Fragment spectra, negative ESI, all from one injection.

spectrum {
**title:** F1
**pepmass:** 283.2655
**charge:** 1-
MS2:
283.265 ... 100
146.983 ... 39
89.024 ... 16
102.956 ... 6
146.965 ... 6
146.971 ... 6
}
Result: Ion formula probably C18H35O2-. Retention 19.3 min. Collision energy 25.

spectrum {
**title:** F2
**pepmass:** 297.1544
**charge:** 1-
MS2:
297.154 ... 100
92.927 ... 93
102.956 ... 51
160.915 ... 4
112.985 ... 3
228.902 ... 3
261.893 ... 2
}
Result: Reads as inorganic or metal-containing ion. (p = 0.80) The spectrum may be mixed. Retention 19.3 min. Collision energy 25.

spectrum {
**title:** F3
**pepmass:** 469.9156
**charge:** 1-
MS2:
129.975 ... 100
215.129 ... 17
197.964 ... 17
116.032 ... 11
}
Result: Reads as inorganic or metal-containing ion. (p = 0.65). Retention 19.3 min. Collision energy 25.

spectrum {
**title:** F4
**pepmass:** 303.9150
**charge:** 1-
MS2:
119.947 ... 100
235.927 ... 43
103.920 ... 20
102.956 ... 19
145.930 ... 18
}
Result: Reads as inorganic or metal-containing ion. (p = 0.80). Retention 19.3 min. Collision energy 25.

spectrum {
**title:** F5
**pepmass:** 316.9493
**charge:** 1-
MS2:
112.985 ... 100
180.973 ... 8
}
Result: Probably not a sample metabolite as such: salt cluster ion, C5HO6F6Na2-. This scan alone may not settle the call. (p = 0.93). Retention 19.3 min. Collision energy 25.

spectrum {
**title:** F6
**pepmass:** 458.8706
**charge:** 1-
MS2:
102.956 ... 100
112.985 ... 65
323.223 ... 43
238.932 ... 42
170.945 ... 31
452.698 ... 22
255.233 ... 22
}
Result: Reads as inorganic or metal-containing ion. (p = 0.80). Retention 19.3 min. Collision energy 25.

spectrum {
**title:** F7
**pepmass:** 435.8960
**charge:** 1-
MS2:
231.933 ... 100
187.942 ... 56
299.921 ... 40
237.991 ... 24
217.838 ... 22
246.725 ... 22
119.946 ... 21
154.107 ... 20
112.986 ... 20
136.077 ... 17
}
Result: Reads as inorganic or metal-containing ion. (p = 0.80). Retention 19.3 min. Collision energy 25.

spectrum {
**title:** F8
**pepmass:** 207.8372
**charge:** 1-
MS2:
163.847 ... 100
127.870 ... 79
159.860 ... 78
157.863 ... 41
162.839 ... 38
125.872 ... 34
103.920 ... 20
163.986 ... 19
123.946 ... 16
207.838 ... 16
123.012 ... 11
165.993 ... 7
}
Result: Reads as inorganic or metal-containing ion. (p = 0.80) The spectrum may be mixed. Retention 19.3 min. Collision energy 25.

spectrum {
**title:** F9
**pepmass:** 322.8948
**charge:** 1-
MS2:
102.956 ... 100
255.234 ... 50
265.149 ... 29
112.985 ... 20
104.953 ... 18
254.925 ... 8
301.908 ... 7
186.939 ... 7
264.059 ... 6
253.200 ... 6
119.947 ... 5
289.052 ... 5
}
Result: Reads as inorganic or metal-containing ion. (p = 0.80) The spectrum may be mixed. Retention 19.4 min. Collision energy 25.

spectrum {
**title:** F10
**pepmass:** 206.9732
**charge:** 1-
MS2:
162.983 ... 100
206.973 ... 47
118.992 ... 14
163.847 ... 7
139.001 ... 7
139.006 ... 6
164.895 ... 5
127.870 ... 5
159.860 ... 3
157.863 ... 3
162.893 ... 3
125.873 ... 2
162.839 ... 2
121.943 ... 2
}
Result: Reads as inorganic or metal-containing ion. (p = 0.80). Retention 19.4 min. Collision energy 25.

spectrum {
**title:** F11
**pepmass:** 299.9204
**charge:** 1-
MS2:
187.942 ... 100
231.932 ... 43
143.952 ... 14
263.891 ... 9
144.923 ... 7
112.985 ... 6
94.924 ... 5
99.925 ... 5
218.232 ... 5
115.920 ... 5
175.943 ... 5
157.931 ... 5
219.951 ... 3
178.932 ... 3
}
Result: Reads as inorganic or metal-containing ion. (p = 0.80). Retention 19.3 min. Collision energy 25.

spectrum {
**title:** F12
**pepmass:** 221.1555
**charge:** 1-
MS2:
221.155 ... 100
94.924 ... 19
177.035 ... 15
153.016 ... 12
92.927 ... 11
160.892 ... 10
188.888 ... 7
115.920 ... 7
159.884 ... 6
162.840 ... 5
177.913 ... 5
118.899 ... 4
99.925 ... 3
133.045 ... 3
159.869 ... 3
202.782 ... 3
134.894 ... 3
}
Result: Ion formula probably C14H21O2-. The spectrum may be mixed. Retention 19.3 min. Collision energy 25.

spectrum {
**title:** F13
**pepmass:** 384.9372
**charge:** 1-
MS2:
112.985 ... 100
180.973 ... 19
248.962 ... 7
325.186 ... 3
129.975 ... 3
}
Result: Probably not a sample metabolite as such: salt cluster ion, C6O6F9Na2-. (p = 0.96). Retention 19.4 min. Collision energy 25.

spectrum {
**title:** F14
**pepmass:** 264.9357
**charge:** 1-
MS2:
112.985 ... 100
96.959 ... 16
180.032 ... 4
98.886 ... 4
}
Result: Reads as inorganic or metal-containing ion. This scan alone may not settle the call. (p = 0.78) The spectrum may be mixed. Retention 19.4 min. Collision energy 25.

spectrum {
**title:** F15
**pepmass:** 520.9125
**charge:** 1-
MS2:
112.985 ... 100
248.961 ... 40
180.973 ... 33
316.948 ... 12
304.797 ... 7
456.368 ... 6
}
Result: Reads as inorganic or metal-containing ion. (p = 0.80). Retention 19.3 min. Collision energy 25.

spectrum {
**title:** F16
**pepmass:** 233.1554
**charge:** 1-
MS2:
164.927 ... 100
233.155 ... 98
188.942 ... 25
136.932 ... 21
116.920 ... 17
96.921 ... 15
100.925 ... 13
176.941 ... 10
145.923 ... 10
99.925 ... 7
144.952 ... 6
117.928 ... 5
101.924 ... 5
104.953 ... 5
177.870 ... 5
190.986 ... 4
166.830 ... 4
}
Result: Reads as inorganic or metal-containing ion. (p = 0.80) The spectrum may be mixed. Retention 19.3 min. Collision energy 25.

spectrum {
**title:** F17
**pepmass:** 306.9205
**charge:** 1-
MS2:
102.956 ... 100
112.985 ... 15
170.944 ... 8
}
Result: Reads as inorganic or metal-containing ion. (p = 0.80). Retention 19.3 min. Collision energy 25.

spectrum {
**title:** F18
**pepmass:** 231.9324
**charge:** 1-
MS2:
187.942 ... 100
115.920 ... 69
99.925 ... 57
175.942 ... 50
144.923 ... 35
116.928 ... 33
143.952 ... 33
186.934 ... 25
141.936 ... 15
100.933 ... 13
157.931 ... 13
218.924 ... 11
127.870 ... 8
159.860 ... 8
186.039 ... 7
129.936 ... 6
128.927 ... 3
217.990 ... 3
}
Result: Reads as inorganic or metal-containing ion. (p = 0.80). Retention 19.3 min. Collision energy 25.

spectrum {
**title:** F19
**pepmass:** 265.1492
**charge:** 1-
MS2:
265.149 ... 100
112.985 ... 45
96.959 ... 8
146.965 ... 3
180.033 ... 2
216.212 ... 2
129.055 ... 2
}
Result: Reads as inorganic or metal-containing ion. (p = 0.80). Retention 19.3 min. Collision energy 25.

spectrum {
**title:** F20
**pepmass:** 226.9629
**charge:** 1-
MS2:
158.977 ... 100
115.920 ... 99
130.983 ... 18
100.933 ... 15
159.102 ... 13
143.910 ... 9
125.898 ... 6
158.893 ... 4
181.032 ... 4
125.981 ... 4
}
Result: Reads as inorganic or metal-containing ion. (p = 0.80). Retention 19.3 min. Collision energy 25.

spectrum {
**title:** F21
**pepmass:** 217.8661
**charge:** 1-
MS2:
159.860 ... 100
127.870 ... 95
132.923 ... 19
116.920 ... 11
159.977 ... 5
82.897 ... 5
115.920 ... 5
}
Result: Reads as inorganic or metal-containing ion. (p = 0.80). Retention 19.3 min. Collision energy 25.

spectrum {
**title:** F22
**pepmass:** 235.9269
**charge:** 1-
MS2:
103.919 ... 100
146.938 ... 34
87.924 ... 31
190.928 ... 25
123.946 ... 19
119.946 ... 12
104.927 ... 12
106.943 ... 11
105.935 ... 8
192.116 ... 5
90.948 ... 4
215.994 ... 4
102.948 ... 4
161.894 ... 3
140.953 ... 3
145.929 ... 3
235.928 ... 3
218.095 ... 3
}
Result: Reads as inorganic or metal-containing ion. (p = 0.80). Retention 19.3 min. Collision energy 25.

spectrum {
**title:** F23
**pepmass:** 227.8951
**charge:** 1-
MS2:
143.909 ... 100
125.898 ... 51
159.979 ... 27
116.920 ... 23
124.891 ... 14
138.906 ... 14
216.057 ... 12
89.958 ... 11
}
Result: Reads as inorganic or metal-containing ion. (p = 0.80). Retention 19.3 min. Collision energy 25.

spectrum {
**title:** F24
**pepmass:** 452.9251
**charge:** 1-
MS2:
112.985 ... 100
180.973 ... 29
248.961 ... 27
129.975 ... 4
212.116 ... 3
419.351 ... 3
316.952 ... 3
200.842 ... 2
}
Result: Reads as inorganic or metal-containing ion. (p = 0.80). Retention 19.3 min. Collision energy 25.

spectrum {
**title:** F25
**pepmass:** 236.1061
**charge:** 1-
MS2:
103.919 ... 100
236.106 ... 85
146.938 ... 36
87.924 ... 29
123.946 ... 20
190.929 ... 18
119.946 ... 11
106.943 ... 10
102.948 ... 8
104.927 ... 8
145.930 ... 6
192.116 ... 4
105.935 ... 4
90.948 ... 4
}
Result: Reads as inorganic or metal-containing ion. (p = 0.80) The spectrum may be mixed. Retention 19.3 min. Collision energy 25.

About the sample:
Source: Homo sapiens
Acquired on: ABI Sciex 6600 TripleTOF
Sample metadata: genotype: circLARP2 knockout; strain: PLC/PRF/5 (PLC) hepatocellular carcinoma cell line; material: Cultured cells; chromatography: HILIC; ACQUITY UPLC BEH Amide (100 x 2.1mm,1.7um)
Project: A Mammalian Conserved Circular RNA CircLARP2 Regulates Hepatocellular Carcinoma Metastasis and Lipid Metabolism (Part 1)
